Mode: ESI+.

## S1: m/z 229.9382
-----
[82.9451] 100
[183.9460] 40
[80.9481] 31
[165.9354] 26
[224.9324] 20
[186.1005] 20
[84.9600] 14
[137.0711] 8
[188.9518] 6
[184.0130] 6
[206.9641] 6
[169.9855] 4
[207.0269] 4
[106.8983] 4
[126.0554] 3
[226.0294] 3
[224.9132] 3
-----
Reads as inorganic or metal-containing ion. Estimated probability 0.65. RT 39 s.

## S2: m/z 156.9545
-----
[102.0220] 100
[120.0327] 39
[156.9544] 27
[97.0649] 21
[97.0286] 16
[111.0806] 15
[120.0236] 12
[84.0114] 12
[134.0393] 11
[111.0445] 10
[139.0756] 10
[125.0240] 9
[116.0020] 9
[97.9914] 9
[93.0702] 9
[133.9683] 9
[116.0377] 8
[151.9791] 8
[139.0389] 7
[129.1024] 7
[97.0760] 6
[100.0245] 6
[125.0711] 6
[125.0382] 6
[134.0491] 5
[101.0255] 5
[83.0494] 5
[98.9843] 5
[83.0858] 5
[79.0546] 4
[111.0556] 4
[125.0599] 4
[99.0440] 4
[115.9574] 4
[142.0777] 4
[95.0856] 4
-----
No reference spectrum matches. No formula scored well. RT 46 s.

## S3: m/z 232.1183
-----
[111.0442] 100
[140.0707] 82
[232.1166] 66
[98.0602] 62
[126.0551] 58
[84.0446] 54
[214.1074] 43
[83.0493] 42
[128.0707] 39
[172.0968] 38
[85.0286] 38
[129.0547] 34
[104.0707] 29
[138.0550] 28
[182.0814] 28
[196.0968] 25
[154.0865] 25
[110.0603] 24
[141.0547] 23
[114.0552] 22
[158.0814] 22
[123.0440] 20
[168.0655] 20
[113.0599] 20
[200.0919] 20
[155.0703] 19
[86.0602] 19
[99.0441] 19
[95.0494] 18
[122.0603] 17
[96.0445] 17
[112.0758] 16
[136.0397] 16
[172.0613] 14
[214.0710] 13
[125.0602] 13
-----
The ion is C10H18NO5+. This scan alone may not settle the call. Estimated probability 0.98. RT 66 s.
Assigned peaks: 232.1166 = C10H18NO5+ precursor; 214.1074 = C10H16NO4+; 200.0919 = C9H14NO4+; 196.0968 = C10H14NO3+; 182.0814 = C9H12NO3+; 172.0968 = C8H14NO3+; 172.0613 = C7H10NO4+; 168.0655 = C8H10NO3+; 158.0814 = C7H12NO3+; 155.0703 = C8H11O3+; 154.0865 = C8H12NO2+; 141.0547 = C7H9O3+; 140.0707 = C7H10NO2+; 138.0550 = C7H8NO2+; 136.0397 = C7H6NO2+; 129.0547 = C6H9O3+; 128.0707 = C6H10NO2+; 126.0551 = C6H8NO2+; 125.0602 = C7H9O2+; 123.0440 = C7H7O2+; 122.0603 = C7H8NO+; 114.0552 = C5H8NO2+; 113.0599 = C6H9O2+; 112.0758 = C6H10NO+; 111.0442 = C6H7O2+; 110.0603 = C6H8NO+; 104.0707 = C4H10NO2+; 99.0441 = C5H7O2+; 98.0602 = C5H8NO+; 96.0445 = C5H6NO+; 95.0494 = C6H7O+; 86.0602 = C4H8NO+; 85.0286 = C4H5O2+; 84.0446 = C4H6NO+; 83.0493 = C5H7O+

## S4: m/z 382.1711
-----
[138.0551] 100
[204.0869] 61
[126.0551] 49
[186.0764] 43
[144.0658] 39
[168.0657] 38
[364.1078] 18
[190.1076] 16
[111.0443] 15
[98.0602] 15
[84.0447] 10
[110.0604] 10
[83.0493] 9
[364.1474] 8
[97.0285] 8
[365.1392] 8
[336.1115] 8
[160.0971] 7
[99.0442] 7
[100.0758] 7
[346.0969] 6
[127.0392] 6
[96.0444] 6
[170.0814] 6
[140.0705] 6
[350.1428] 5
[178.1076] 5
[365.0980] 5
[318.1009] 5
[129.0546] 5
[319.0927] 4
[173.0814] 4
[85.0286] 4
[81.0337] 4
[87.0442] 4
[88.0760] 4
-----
[M+H]+ of C15H27NO10; a weak lead is alpha-Fucp-(1->3)-GlcpNAcOMe, COC1OC(CO)C(O)C(OC2OC(C)C(O)C(O)C2O)C1NC(C)=O or something close to it. Likely class: Organooxygen compounds. Estimated probability 0.50. RT 72 s.
Assigned peaks: 204.0869 = C8H14NO5+; 190.1076 = C8H16NO4+; 186.0764 = C8H12NO4+; 178.1076 = C7H16NO4+; 173.0814 = C8H13O4+; 170.0814 = C8H12NO3+; 168.0657 = C8H10NO3+; 160.0971 = C7H14NO3+; 144.0658 = C6H10NO3+; 140.0705 = C7H10NO2+; 138.0551 = C7H8NO2+; 129.0546 = C6H9O3+; 127.0392 = C6H7O3+; 126.0551 = C6H8NO2+; 111.0443 = C6H7O2+; 110.0604 = C6H8NO+; 100.0758 = C5H10NO+; 99.0442 = C5H7O2+; 98.0602 = C5H8NO+; 97.0285 = C5H5O2+; 96.0444 = C5H6NO+; 88.0760 = C4H10NO+; 87.0442 = C4H7O2+; 85.0286 = C4H5O2+; 84.0447 = C4H6NO+; 83.0493 = C5H7O+; 81.0337 = C5H5O+

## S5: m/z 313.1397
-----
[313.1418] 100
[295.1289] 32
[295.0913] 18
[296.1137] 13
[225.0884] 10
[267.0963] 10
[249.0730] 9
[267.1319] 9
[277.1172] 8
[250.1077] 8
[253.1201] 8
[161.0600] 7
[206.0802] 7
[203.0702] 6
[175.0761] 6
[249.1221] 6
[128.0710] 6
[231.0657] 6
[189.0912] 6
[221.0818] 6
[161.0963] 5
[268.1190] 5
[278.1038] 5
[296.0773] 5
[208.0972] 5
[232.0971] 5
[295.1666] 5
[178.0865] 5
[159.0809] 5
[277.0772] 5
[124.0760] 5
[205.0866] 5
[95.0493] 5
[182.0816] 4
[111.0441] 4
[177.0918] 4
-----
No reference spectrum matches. No formula scored well. Mass differences fit NH3 to 296.1137, H2O to 295.1289, H2O + NH3 to 278.1038, CH3NO to 268.1190. Small ions: 128.0710 C6H10NO2+, 124.0760 C7H10NO+, 111.0441 C6H7O2+, 95.0493 C6H7O+. RT 105 s.

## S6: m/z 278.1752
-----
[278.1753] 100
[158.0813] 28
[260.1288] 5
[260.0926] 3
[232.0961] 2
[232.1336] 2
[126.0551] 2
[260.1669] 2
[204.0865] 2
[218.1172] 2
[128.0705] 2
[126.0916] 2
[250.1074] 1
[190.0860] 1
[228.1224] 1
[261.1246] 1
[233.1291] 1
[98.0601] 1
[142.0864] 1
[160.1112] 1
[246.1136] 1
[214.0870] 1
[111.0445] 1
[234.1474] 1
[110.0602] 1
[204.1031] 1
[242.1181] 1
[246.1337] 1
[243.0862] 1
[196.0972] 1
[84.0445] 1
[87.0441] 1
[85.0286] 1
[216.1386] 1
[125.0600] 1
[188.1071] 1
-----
Ion C16H24NO3+, likely [M+H]+ of C16H23NO3; structure open. Estimated probability 0.71. RT 146 s.
Assigned peaks: 278.1753 = C16H24NO3+ precursor; 232.1336 = C14H18NO2+; 218.1172 = C13H16NO2+; 190.0860 = C11H12NO2+; 160.1112 = C11H14N+; 158.0813 = C7H12NO3+; 142.0864 = C7H12NO2+; 128.0705 = C6H10NO2+; 126.0916 = C7H12NO+; 126.0551 = C6H8NO2+; 111.0445 = C6H7O2+; 110.0602 = C6H8NO+; 98.0601 = C5H8NO+

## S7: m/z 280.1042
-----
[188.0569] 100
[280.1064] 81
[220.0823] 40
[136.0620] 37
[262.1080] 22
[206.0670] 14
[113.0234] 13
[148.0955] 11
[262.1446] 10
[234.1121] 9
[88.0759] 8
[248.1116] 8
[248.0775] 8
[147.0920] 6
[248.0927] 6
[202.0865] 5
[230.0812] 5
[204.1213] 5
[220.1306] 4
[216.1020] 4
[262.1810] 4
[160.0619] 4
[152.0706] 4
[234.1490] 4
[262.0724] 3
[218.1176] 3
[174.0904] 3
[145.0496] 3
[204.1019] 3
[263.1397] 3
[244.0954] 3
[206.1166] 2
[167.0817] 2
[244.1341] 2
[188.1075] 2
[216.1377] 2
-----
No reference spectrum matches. Candidate ion formulas, none certain: C11H14N5O4+ 0.87. Top candidate: [M+H]+ of C11H13N5O4. If C11H14N5O4+: main product ions: 248.0775 C10H10N5O3+, 220.0823 C9H10N5O2+, 206.0670 C8H8N5O2+, 188.0569 C8H6N5O+, 147.0920 C9H11N2+, 136.0620 C5H6N5+, 113.0234 C5H5O3+, 88.0759 C4H10NO+. Mass differences fit C2H4O2 to 220.0823. RT 198 s.

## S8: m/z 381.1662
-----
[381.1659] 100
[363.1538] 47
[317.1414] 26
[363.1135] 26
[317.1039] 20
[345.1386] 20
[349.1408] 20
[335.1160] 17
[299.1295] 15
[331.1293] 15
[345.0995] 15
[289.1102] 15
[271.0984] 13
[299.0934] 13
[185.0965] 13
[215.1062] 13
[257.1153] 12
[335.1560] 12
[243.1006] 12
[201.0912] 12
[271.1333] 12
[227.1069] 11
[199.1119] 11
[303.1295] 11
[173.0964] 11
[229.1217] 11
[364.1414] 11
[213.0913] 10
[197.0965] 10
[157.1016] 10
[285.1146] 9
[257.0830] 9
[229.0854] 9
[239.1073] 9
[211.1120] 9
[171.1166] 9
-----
Best ion formula, uncertain: C18H25N2O7+. This ion alone may not settle the call. RT 216 s.

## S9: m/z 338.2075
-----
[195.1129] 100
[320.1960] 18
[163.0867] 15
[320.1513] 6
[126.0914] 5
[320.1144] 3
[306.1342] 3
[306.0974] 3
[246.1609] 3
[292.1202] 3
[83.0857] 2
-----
Ion C17H28N3O4+, likely [M+H]+ of C17H27N3O4; structure open. Estimated probability 0.71. RT 288 s.
Assigned peaks: 320.1960 = C17H26N3O3+; 195.1129 = C10H15N2O2+; 163.0867 = C9H11N2O+; 126.0914 = C7H12NO+

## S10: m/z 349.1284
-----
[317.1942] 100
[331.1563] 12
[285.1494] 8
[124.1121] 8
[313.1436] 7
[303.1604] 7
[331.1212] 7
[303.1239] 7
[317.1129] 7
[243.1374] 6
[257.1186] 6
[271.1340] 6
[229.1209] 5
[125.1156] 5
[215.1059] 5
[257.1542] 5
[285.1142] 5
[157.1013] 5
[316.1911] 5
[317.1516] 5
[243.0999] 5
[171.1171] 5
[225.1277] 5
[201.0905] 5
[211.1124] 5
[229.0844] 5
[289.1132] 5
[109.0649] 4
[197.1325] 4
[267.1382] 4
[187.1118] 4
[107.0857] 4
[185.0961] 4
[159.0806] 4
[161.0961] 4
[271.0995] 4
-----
The ion is C18H21O7+. This ion alone may not settle the call. RT 296 s.

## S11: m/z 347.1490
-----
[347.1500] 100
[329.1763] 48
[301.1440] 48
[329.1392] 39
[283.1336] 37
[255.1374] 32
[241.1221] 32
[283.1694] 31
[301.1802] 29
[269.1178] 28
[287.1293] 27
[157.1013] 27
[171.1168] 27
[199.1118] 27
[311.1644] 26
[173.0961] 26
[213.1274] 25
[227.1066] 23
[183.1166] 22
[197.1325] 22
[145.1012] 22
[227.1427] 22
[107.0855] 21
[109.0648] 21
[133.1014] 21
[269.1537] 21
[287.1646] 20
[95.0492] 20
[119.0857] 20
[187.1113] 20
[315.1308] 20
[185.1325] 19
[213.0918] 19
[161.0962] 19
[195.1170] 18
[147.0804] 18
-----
Ion C19H23O6+, likely [M+H]+ of C19H22O6; structure open. Estimated probability 0.87. RT 365 s.
Assigned peaks: 347.1500 = C19H23O6+ precursor; 329.1392 = C19H21O5+; 301.1440 = C18H21O4+; 283.1336 = C18H19O3+; 269.1537 = C18H21O2+; 269.1178 = C17H17O3+; 255.1374 = C17H19O2+; 241.1221 = C16H17O2+; 227.1427 = C16H19O+; 227.1066 = C15H15O2+; 213.1274 = C15H17O+; 213.0918 = C14H13O2+; 199.1118 = C14H15O+; 197.1325 = C15H17+; 195.1170 = C15H15+; 187.1113 = C13H15O+; 185.1325 = C14H17+; 183.1166 = C14H15+; 173.0961 = C12H13O+; 171.1168 = C13H15+; 161.0962 = C11H13O+; 157.1013 = C12H13+; 147.0804 = C10H11O+; 145.1012 = C11H13+; 133.1014 = C10H13+; 119.0857 = C9H11+; 109.0648 = C7H9O+; 107.0855 = C8H11+; 95.0492 = C6H7O+

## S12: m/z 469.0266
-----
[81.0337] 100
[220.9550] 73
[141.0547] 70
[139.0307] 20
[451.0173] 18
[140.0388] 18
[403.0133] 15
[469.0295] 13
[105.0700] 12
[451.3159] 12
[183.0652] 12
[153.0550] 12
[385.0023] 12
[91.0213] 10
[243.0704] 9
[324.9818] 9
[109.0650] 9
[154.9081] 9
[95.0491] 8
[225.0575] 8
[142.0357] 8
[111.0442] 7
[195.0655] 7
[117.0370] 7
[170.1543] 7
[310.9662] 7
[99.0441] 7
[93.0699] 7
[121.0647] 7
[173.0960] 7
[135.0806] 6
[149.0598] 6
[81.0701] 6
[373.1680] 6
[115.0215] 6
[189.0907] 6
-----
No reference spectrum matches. No formula scored well. Mass differences fit H2O to 451.0173. Small ions: 170.1543 C10H20NO+, 153.0550 C8H9O3+, 141.0547 C7H9O3+, 135.0806 C9H11O+, 121.0647 C8H9O+, 111.0442 C6H7O2+, 109.0650 C7H9O+, 105.0700 C8H9+, 99.0441 C5H7O2+, 95.0491 C6H7O+, 93.0699 C7H9+, 81.0701 C6H9+, 81.0337 C5H5O+. RT 405 s.

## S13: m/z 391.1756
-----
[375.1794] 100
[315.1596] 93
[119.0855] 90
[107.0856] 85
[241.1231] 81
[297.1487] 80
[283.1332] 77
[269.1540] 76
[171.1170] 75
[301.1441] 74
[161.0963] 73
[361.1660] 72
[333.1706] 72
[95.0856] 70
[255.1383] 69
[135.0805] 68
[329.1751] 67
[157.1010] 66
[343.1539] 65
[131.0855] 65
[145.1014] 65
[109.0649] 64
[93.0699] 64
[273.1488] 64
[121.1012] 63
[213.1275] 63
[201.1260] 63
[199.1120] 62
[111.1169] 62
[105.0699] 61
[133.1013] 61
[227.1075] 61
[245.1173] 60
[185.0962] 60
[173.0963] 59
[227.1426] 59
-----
The ion is C21H27O7+. Estimated probability 0.97. RT 496 s.
Assigned peaks: 361.1660 = C20H25O6+; 343.1539 = C20H23O5+; 333.1706 = C19H25O5+; 329.1751 = C20H25O4+; 315.1596 = C19H23O4+; 301.1441 = C18H21O4+; 297.1487 = C19H21O3+; 283.1332 = C18H19O3+; 273.1488 = C17H21O3+; 269.1540 = C18H21O2+; 255.1383 = C17H19O2+; 245.1173 = C15H17O3+; 241.1231 = C16H17O2+; 227.1426 = C16H19O+; 227.1075 = C15H15O2+; 213.1275 = C15H17O+; 199.1120 = C14H15O+; 185.0962 = C13H13O+; 173.0963 = C12H13O+; 171.1170 = C13H15+; 161.0963 = C11H13O+; 157.1010 = C12H13+; 145.1014 = C11H13+; 135.0805 = C9H11O+; 133.1013 = C10H13+; 131.0855 = C10H11+; 121.1012 = C9H13+; 119.0855 = C9H11+; 111.1169 = C8H15+; 109.0649 = C7H9O+; 107.0856 = C8H11+; 105.0699 = C8H9+; 95.0856 = C7H11+; 93.0699 = C7H9+

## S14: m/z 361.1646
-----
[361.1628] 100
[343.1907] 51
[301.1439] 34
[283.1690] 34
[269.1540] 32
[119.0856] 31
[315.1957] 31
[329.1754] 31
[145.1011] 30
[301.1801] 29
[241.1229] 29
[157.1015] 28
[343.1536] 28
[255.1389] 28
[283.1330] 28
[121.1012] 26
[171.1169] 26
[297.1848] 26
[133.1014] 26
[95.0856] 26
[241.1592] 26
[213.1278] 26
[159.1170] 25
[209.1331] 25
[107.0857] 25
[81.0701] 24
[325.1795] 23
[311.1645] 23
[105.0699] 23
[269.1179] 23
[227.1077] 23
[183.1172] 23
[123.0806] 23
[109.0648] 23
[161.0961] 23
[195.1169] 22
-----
The ion is C20H25O6+. Estimated probability 1.00. RT 518 s.
Assigned peaks: 361.1628 = C20H25O6+ precursor; 343.1536 = C20H23O5+; 301.1439 = C18H21O4+; 283.1690 = C19H23O2+; 283.1330 = C18H19O3+; 269.1540 = C18H21O2+; 269.1179 = C17H17O3+; 255.1389 = C17H19O2+; 241.1592 = C17H21O+; 241.1229 = C16H17O2+; 227.1077 = C15H15O2+; 213.1278 = C15H17O+; 209.1331 = C16H17+; 195.1169 = C15H15+; 183.1172 = C14H15+; 171.1169 = C13H15+; 161.0961 = C11H13O+; 159.1170 = C12H15+; 157.1015 = C12H13+; 145.1011 = C11H13+; 133.1014 = C10H13+; 123.0806 = C8H11O+; 121.1012 = C9H13+; 119.0856 = C9H11+; 109.0648 = C7H9O+; 107.0857 = C8H11+; 105.0699 = C8H9+; 95.0856 = C7H11+; 81.0701 = C6H9+

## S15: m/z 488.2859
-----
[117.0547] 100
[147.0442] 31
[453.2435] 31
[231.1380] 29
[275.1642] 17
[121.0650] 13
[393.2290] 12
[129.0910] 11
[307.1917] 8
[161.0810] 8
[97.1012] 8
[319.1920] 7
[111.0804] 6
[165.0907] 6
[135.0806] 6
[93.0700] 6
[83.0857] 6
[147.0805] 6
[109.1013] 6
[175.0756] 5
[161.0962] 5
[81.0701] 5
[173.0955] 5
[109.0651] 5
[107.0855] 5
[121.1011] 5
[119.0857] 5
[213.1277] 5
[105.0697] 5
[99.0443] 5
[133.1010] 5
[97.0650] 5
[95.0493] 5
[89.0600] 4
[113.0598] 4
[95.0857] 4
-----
Ion C24H42NO9+, likely [M+NH4]+ of C24H38O9; structure open. Estimated probability 0.88. RT 528 s.
Assigned peaks: 231.1380 = C15H19O2+; 213.1277 = C15H17O+; 175.0756 = C11H11O2+; 173.0955 = C12H13O+; 165.0907 = C10H13O2+; 161.0962 = C11H13O+; 161.0810 = C7H13O4+; 147.0805 = C10H11O+; 147.0442 = C9H7O2+; 135.0806 = C9H11O+; 133.1010 = C10H13+; 129.0910 = C7H13O2+; 121.1011 = C9H13+; 121.0650 = C8H9O+; 119.0857 = C9H11+; 117.0547 = C5H9O3+; 113.0598 = C6H9O2+; 111.0804 = C7H11O+; 109.1013 = C8H13+; 109.0651 = C7H9O+; 107.0855 = C8H11+; 105.0697 = C8H9+; 99.0443 = C5H7O2+; 97.1012 = C7H13+; 97.0650 = C6H9O+; 95.0857 = C7H11+; 95.0493 = C6H7O+; 93.0700 = C7H9+; 89.0600 = C4H9O2+; 83.0857 = C6H11+; 81.0701 = C6H9+

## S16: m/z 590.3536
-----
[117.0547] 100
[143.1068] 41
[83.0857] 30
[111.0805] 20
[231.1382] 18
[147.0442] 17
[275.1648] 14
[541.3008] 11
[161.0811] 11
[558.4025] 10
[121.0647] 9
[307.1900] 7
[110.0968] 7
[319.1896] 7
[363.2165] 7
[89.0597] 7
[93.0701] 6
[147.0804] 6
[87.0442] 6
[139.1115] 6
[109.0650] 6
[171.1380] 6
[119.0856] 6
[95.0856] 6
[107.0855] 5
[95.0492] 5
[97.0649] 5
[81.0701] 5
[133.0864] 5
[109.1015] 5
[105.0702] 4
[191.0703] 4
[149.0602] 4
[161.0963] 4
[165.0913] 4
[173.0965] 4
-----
Best ion formula, uncertain: C29H52NO11+. Estimated probability 0.56. RT 593 s.
Assigned peaks: 541.3008 = C28H45O10+; 319.1896 = C19H27O4+; 307.1900 = C18H27O4+; 275.1648 = C17H23O3+; 231.1382 = C15H19O2+; 191.0703 = C11H11O3+; 171.1380 = C10H19O2+; 161.0963 = C11H13O+; 161.0811 = C7H13O4+; 149.0602 = C9H9O2+; 147.0804 = C10H11O+; 147.0442 = C9H7O2+; 143.1068 = C8H15O2+; 139.1115 = C9H15O+; 133.0864 = C6H13O3+; 121.0647 = C8H9O+; 119.0856 = C9H11+; 117.0547 = C5H9O3+; 111.0805 = C7H11O+; 110.0968 = C7H12N+; 109.1015 = C8H13+; 109.0650 = C7H9O+; 107.0855 = C8H11+; 105.0702 = C8H9+; 97.0649 = C6H9O+; 95.0856 = C7H11+; 95.0492 = C6H7O+; 93.0701 = C7H9+; 89.0597 = C4H9O2+; 87.0442 = C4H7O2+; 83.0857 = C6H11+; 81.0701 = C6H9+

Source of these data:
Source given for the study: environmental samples
Mass spectrometer: Q Exactive
Material: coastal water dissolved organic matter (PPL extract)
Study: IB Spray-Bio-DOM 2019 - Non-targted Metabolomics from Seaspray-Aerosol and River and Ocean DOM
